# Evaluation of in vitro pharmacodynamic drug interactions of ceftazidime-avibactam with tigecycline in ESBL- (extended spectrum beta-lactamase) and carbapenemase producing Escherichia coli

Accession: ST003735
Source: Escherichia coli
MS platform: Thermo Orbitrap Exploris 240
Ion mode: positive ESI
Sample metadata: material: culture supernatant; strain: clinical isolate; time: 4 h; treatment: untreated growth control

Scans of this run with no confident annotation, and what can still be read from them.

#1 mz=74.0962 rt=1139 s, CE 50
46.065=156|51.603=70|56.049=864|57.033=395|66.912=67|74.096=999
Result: Ion formula C4H12N+; adduct and structure open. A better scan would help confirm this. The spectrum may be mixed.

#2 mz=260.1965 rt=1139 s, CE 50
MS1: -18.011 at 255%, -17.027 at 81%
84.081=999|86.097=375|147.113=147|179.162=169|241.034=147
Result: Tentatively leucyllysine, CC(C)CC(N)C(=O)NC(CCCCN)C(=O)O or a related isomer (C12H25N3O3, [M+H]+).
Annotated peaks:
m/z 84.081 C5H10N+
m/z 86.097 C5H12N+
m/z 147.113 C6H15N2O2+
Candidates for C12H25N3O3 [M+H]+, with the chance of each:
H-Lys-Leu-OH, CC(C)CC(NC(=O)C(N)CCCCN)C(=O)O, p=0.29
leucyllysine, CC(C)CC(N)C(=O)NC(CCCCN)C(=O)O, p=0.07
other, p=0.64

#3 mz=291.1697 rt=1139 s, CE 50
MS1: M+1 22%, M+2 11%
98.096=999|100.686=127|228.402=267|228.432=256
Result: Tentatively ethyl piperidinoacetylaminobenzoate, CCOC(=O)c1ccc(NC(=O)CN2CCCCC2)cc1 or a related isomer (C16H22N2O3, [M+H]+). A better scan would help confirm this.
Annotated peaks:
m/z 98.096 C6H12N+
Candidates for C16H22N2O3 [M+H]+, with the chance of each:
ethyl piperidinoacetylaminobenzoate, CCOC(=O)c1ccc(NC(=O)CN2CCCCC2)cc1, p=0.35
other, p=0.65

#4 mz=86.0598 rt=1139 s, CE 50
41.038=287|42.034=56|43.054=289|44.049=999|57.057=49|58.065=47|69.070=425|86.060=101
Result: Ion C4H8NO+, likely [M+H]+ of C4H7NO; structure open. The spectrum may be mixed.
Annotated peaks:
m/z 41.038 C3H5+ (loss of CH3NO)
m/z 42.034 C2H4N+ (loss of C2H4O)
m/z 43.054 C3H7+ (loss of HNCO)
m/z 44.049 C2H6N+ (loss of C2H2O)
m/z 58.065 C3H8N+ (loss of CO)
m/z 86.060 precursor
Candidates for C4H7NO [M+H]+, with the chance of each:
pyrrolidin-3-one, O=C1CCNC1, p=0.10
2-methylazetidin-3-one, CC1NCC1=O, p=0.03
other, p=0.87

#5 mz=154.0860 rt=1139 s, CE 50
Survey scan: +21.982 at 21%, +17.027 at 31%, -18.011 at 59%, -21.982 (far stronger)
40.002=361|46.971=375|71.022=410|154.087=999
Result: Ion formula probably C8H12NO2+. Some main peaks are unassigned, so the spectrum may be mixed.

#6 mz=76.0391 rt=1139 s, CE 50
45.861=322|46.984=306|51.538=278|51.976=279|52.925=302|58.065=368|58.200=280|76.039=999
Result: Ion formula probably C2H6NO2+. A better scan would help confirm this. Some main peaks are unassigned, so the spectrum may be mixed.

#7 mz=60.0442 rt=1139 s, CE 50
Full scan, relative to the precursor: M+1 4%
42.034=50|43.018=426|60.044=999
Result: Ion formula C2H6NO+; adduct and structure open.
Annotated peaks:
m/z 42.034 C2H4N+ (loss of H2O)
m/z 43.018 C2H3O+ (loss of NH3)
m/z 60.044 precursor

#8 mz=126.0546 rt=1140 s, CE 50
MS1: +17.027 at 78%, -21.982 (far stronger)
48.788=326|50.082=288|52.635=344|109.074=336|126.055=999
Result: Ion formula C6H8NO2+; adduct and structure open. A better scan would help confirm this.

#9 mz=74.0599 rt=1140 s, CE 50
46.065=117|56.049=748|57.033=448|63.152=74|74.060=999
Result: Ion formula C3H8NO+; adduct and structure open. May be an in-source fragment.
Annotated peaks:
m/z 46.065 C2H8N+ (loss of CO)
m/z 56.049 C3H6N+ (loss of H2O)
m/z 57.033 C3H5O+ (loss of NH3)
m/z 74.060 precursor

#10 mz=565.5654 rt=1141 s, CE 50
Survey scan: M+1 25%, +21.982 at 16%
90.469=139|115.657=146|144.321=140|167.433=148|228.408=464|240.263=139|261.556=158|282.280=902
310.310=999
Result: Ion formula probably C36H73N2O2+.
Annotated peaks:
m/z 282.280 C18H36NO+
m/z 310.310 C20H40NO+
Candidates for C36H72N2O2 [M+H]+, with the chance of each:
N-[2-(hexadecanoylamino)ethyl]octadecanamide, CCCCCCCCCCCCCCCCCC(=O)NCCNC(=O)CCCCCCCCCCCCCCC, p=0.37
other, p=0.63

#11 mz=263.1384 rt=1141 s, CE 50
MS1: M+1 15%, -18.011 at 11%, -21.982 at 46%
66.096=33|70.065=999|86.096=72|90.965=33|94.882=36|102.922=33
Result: Ion C14H19N2O3+, likely [M+H]+ of C14H18N2O3; structure open. A better scan would help confirm this.
Annotated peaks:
m/z 70.065 C4H8N+
m/z 86.096 C5H12N+
Candidates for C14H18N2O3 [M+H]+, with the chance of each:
Prolylyphenylalanine, O=C(O)C(Cc1ccccc1)NC(=O)C1CCCN1, p=0.10
other, p=0.90

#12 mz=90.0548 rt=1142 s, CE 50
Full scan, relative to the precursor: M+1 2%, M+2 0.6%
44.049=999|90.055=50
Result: Tentatively Alanine, CC(N)C(=O)O (C3H7NO2, [M+H]+).
Annotated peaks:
m/z 44.049 C2H6N+ (loss of CH2O2)
m/z 90.055 precursor
Candidates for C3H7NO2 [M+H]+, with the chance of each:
Alanine, CC(N)C(=O)O, p=0.51
Sarcosine, CNCC(=O)O, p=0.13
other, p=0.36

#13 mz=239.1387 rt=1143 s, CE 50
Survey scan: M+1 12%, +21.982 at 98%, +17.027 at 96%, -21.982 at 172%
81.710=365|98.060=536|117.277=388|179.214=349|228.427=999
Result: Ion formula C12H19N2O3+; adduct and structure open. A better scan would help confirm this. Some main peaks are unassigned, so the spectrum may be mixed.

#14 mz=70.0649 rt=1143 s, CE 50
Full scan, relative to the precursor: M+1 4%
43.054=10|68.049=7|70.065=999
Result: Ion formula C4H8N+; adduct and structure open.
Annotated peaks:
m/z 43.054 C3H7+ (loss of HCN)
m/z 70.065 precursor

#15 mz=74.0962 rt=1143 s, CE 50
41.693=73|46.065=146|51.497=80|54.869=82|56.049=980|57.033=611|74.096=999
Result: Ion C4H12N+, likely [M+H]+ of C4H11N; structure open. The spectrum may be mixed.

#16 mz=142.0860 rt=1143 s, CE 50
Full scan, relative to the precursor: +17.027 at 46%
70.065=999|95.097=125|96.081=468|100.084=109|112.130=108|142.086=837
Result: Ion C7H12NO2+, likely [M+H]+ of C7H11NO2; structure open.
Annotated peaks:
m/z 70.065 C4H8N+ (loss of C3H4O2)
m/z 96.081 C6H10N+ (loss of CH2O2)
m/z 142.086 precursor

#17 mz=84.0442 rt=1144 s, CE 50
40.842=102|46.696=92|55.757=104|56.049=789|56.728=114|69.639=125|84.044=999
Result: Ion C4H6NO+, likely [M+H]+ of C4H5NO; structure open. A better scan would help confirm this. The spectrum may be mixed.
Annotated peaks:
m/z 56.049 C3H6N+ (loss of CO)
m/z 84.044 precursor

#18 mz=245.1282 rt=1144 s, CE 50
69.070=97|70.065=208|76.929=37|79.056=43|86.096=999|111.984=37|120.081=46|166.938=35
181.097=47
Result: Tentatively cyclo(L-Phe-D-Pro), O=C1NC(Cc2ccccc2)C(=O)N2CCCC12 or a related isomer (C14H16N2O2, [M+H]+). The spectrum may be mixed.
Annotated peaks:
m/z 69.070 C5H9+
m/z 70.065 C4H8N+
m/z 86.096 C5H12N+
m/z 120.081 C8H10N+
m/z 181.097 C9H13N2O2+ (loss of C5H4)
Candidates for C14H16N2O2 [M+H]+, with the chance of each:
cyclo(L-Phe-D-Pro), O=C1NC(Cc2ccccc2)C(=O)N2CCCC12, p=0.32
other, p=0.68

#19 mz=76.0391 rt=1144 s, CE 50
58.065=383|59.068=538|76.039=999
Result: Ion formula probably C2H6NO2+.

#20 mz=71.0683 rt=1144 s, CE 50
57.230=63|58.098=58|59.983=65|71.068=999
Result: Ion formula C4H8N+; adduct and structure open. The selected precursor is its M+1 isotope peak.

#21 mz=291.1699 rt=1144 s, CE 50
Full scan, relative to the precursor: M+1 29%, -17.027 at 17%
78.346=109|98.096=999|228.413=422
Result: Ion C16H23N2O3+, likely [M+H]+ of C16H22N2O3; structure open. A better scan would help confirm this.
Annotated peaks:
m/z 98.096 C6H12N+
Candidates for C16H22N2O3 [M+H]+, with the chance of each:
ethyl piperidinoacetylaminobenzoate, CCOC(=O)c1ccc(NC(=O)CN2CCCCC2)cc1, p=0.35
other, p=0.65

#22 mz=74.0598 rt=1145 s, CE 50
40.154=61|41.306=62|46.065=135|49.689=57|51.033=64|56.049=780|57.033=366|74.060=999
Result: Ion C3H8NO+, likely [M+H]+ of C3H7NO; structure open.
Annotated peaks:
m/z 46.065 C2H8N+ (loss of CO)
m/z 56.049 C3H6N+ (loss of H2O)
m/z 57.033 C3H5O+ (loss of NH3)
m/z 74.060 precursor
Candidates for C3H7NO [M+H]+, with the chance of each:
Aminoacetone, CC(=O)CN, p=0.39
Propanamide, CCC(N)=O, p=0.09
2-aminoprop-2-en-1-ol, C=C(N)CO, p=0.03
other, p=0.49

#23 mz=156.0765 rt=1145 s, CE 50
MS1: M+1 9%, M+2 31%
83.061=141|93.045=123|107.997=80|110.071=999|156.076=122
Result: Likely histidine, NC(Cc1c[nH]cn1)C(=O)O (C6H9N3O2, [M+H]+). Likely class: Carboxylic acids and derivatives.
Annotated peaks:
m/z 83.061 C4H7N2+ (loss of C2H3NO2)
m/z 93.045 C5H5N2+ (loss of CH5NO2)
m/z 110.071 C5H8N3+ histidine immonium
m/z 156.076 precursor
Candidates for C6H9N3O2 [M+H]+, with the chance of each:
histidine, NC(Cc1c[nH]cn1)C(=O)O, p=0.78
other, p=0.22

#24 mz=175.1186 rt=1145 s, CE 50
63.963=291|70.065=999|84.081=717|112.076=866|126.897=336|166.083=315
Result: Likely Arginine, NC(N)=NCCCC(N)C(=O)O (C6H14N4O2, [M+H]+). The spectrum may be mixed.

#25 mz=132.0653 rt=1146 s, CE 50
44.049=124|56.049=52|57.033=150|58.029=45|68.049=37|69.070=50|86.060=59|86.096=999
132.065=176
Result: Ion formula C5H10NO3+; adduct and structure open. Some main peaks are unassigned, so the spectrum may be mixed. The spectrum may be mixed.

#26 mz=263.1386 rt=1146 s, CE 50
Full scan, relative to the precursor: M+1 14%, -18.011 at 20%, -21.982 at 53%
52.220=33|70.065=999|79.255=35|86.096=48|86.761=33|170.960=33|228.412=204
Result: Ion formula probably C14H19N2O3+.
Annotated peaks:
m/z 70.065 C4H8N+
m/z 86.096 C5H12N+
Candidates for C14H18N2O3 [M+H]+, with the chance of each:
Prolylyphenylalanine, O=C(O)C(Cc1ccccc1)NC(=O)C1CCCN1, p=0.29
other, p=0.71

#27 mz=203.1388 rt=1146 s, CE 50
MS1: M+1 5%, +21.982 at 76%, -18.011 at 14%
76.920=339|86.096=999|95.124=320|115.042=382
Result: Ion formula probably C9H19N2O3+. Some main peaks are unassigned, so the spectrum may be mixed.

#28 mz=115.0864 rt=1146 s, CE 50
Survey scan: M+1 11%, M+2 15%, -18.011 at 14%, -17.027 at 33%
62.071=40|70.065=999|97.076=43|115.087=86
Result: Ion formula C5H11N2O+; adduct and structure open. Likely class: Carboxylic acids and derivatives.
Annotated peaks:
m/z 70.065 C4H8N+ (loss of CH3NO)
m/z 97.076 C5H9N2+ (loss of H2O)
m/z 115.087 precursor
Candidates, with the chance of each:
Ornithine, NCCCC(N)C(=O)O as [M+H-H2O]+, p=0.30
prolinamide, NC(=O)C1CCCN1 as [M+H]+, p=0.05
3-aminopiperidin-2-one, NC1CCCNC1=O as [M+H]+, p=0.03
other, p=0.62

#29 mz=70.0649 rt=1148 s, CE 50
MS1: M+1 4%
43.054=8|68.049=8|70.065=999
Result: Ion formula C4H8N+; adduct and structure open. May be an in-source fragment.
Annotated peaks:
m/z 43.054 C3H7+ (loss of HCN)
m/z 70.065 precursor

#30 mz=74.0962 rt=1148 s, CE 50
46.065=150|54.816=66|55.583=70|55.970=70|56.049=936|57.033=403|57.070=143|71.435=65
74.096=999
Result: Ion C4H12N+, likely [M+H]+ of C4H11N; structure open. The spectrum may be mixed.
